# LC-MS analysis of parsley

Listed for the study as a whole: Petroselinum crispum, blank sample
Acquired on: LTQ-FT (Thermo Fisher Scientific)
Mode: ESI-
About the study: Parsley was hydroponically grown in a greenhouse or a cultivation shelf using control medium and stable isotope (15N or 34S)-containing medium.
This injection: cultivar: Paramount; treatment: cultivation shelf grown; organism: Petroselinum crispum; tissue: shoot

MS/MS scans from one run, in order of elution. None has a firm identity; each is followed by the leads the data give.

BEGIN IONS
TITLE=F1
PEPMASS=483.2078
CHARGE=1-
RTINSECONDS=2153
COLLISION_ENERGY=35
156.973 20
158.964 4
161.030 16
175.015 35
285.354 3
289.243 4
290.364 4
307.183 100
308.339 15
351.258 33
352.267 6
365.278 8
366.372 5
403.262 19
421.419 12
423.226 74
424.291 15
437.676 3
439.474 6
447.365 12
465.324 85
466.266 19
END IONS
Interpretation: Best ion formula, uncertain: C20H35O13-. Some main peaks are unassigned, so the spectrum may be mixed.

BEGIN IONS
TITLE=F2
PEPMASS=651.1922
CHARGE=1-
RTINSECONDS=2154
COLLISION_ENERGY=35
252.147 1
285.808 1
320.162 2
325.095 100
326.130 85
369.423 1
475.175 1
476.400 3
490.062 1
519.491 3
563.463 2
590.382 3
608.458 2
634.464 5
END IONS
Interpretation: Best ion formula, uncertain: C30H35O16-. This scan alone may not settle the call.

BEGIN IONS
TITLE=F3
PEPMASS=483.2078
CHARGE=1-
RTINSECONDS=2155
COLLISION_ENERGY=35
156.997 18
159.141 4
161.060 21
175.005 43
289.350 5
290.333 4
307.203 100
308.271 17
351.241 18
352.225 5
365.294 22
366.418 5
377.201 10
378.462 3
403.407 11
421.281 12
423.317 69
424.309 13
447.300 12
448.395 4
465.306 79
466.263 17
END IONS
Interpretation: Best ion formula, uncertain: C20H35O13-. This scan alone may not settle the call. Some main peaks are unassigned, so the spectrum may be mixed.

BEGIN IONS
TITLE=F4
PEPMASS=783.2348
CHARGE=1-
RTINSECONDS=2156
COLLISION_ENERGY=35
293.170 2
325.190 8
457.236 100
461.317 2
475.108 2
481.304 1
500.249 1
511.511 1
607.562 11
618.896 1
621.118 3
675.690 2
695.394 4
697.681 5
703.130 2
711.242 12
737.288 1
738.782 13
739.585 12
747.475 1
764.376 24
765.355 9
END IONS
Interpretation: Best ion formula, uncertain: C35H43O20-. This scan alone may not settle the call.

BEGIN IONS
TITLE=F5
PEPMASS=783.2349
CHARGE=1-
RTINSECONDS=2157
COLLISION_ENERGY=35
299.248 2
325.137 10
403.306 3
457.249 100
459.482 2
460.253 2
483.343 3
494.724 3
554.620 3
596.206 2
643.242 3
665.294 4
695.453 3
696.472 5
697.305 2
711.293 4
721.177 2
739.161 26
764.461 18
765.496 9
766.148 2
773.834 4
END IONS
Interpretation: Best ion formula, uncertain: C35H43O20-. This scan alone may not settle the call.

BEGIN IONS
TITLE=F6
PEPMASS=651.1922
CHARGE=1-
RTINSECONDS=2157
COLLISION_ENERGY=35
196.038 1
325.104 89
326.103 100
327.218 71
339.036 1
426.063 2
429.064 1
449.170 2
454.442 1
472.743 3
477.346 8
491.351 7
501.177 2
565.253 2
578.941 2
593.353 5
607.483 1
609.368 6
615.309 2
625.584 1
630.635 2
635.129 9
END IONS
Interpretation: Best ion formula, uncertain: C30H35O16-. This scan alone may not settle the call.

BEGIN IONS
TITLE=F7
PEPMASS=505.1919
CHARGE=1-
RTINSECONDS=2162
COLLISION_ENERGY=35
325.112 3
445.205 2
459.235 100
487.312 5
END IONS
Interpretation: Best ion formula, uncertain: C20H34NaO13-. Another ion of the same compound would help confirm this. Some main peaks are unassigned, so the spectrum may be mixed.

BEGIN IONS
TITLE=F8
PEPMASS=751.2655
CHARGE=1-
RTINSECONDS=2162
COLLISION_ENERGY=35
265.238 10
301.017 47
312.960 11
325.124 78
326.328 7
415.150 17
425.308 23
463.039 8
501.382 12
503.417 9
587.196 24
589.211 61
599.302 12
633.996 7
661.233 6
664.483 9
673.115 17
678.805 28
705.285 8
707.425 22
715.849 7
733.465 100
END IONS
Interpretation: Best ion formula, uncertain: C32H47O20-.
